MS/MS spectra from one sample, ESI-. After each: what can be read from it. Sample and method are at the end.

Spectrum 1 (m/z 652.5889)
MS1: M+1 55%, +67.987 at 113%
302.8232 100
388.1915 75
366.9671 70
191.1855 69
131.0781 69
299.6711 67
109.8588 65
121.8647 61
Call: Reads as inorganic or metal-containing ion. Confidence 0.65. Retention time: 16.3 min. Energy setting: 30.

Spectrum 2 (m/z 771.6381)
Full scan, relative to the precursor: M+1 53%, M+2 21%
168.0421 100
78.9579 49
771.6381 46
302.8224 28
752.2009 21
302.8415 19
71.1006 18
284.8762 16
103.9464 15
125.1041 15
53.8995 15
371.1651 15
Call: C44H88N2O6P-; most likely C44H89N2O6P as [M-H]-. No structure assigned. Retention time: 16.3 min. Energy setting: 30.

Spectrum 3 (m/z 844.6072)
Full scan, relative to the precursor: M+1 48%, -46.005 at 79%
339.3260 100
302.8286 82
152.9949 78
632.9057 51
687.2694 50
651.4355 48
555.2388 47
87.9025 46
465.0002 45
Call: Ion formula probably C46H87NO10P-. Some main peaks are unassigned, so the spectrum may be mixed. Retention time: 16.3 min. Energy setting: 30.

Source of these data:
MS platform: Thermo Q Exactive HF-X Orbitrap
Preparation in this study: Cells treated 24 h, MTBE/methanol lipid extraction with SPLASH LIPIDOMIX internal standard; reversed phase C30 LC, Q Exactive HF-X, polarity switching, MS 200-1400 m/z.
Method: data-dependent MS2, negative mode
Run type: pooled QC
This injection: chromatography: Reversed phase; Thermo Accucore C30 (150 x 2.1mm,2.6um); material: Hep3B Cells
Title: Hep3B PNPLA3 wild type and PNPLA3(I148M) lipidomics
